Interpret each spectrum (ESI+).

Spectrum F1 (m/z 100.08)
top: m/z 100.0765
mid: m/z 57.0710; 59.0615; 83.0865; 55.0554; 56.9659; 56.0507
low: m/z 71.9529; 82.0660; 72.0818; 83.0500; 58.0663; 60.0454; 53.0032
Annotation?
No annotation. RT = 11.6 min

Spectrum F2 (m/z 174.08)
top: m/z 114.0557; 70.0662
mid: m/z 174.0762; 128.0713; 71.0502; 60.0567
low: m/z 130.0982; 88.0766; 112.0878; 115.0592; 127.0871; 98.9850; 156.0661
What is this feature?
Small ions: 70.0662 C4H8N+. RT = 11.6 min

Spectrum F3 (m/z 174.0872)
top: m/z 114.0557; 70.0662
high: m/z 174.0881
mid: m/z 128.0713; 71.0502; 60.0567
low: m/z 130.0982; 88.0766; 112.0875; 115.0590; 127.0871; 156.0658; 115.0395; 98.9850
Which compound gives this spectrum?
Small ions: 128.0713 C6H10NO2+, 114.0557 C5H8NO2+, 71.0502 C4H7O+, 70.0662 C4H8N+. RT = 11.7 min

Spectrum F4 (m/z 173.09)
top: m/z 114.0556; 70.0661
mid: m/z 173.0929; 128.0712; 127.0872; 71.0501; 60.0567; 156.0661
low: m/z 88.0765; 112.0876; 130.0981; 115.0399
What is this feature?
Unknown. RT = 11.7 min

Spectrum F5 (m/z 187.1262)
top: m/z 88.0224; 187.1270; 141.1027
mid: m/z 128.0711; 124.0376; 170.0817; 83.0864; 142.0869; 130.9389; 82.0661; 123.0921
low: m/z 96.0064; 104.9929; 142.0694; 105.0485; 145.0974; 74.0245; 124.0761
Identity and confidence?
Small ions: 83.0864 C6H11+, 82.0661 C5H8N+. RT = 11.7 min

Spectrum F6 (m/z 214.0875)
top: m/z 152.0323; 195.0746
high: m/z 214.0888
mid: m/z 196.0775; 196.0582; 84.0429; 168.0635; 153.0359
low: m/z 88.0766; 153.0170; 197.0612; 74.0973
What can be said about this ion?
Ion C7H14N2NaO4+, likely [M+Na]+ of C7H14N2O4; structure open. Class: Carboxylic acids and derivatives. What was isolated is the M+1 isotope of that ion. RT = 11.7 min

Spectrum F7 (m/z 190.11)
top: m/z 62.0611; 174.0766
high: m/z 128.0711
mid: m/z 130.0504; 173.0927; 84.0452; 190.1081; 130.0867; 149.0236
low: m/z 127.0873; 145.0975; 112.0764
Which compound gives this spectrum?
Small ions: 84.0452 C4H6NO+, 62.0611 C2H8NO+. RT = 11.8 min

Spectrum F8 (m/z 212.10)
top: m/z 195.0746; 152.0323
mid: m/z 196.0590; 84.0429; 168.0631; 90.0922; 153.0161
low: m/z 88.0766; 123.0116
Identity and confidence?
Small ions: 90.0922 C4H12NO+. RT = 11.8 min

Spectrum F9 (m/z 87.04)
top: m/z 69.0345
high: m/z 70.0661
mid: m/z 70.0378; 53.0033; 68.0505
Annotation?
Unassigned. RT = 11.8 min

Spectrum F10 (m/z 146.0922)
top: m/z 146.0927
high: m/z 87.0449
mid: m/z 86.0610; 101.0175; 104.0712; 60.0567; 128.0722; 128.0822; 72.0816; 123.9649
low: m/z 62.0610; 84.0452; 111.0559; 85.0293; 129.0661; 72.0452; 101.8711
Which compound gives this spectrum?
Small ions: 128.0822 C5H10N3O+, 104.0712 C4H10NO2+, 87.0449 C4H7O2+, 86.0610 C4H8NO+, 85.0293 C4H5O2+, 84.0452 C4H6NO+, 72.0816 C4H10N+, 62.0610 C2H8NO+. RT = 11.8 min

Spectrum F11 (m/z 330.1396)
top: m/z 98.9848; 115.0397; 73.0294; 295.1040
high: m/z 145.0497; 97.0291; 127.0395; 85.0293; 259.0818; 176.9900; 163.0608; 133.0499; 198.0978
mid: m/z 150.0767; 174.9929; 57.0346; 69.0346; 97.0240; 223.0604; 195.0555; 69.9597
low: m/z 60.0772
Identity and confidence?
Small ions: 115.0397 C5H7O3+, 97.0291 C5H5O2+, 85.0293 C4H5O2+, 73.0294 C3H5O2+, 69.0346 C4H5O+, 57.0346 C3H5O+. RT = 11.8 min

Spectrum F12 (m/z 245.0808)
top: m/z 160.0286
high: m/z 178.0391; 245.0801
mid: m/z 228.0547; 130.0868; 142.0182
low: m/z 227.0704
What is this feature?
No annotation. RT = 11.9 min

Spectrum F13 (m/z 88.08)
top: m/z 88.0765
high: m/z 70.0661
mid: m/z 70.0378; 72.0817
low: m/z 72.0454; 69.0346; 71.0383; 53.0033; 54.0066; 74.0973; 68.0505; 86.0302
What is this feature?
Not annotated. RT = 11.9 min

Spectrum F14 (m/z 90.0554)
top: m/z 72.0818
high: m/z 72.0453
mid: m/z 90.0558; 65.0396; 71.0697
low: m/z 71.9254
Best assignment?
Small ions: 72.0453 C3H6NO+. RT = 11.9 min

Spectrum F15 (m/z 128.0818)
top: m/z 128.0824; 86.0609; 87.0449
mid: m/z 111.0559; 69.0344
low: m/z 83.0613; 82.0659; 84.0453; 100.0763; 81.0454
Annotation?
Small ions: 111.0559 C5H7N2O+, 86.0609 C4H8NO+, 69.0344 C4H5O+. RT = 11.9 min

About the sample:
Organism or sample type: Geodermatophilaceae_bacterium
Instrument: Q Exactive
Preparation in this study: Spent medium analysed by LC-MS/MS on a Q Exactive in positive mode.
Material: spent medium
Method: Q Exactive, positive mode, LC-MS/MS
Treatment: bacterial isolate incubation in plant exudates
Strain: URHA0031
Dataset: Avena isolates exudates uptake
Keywords: Avena, isolates, exudates, uptake
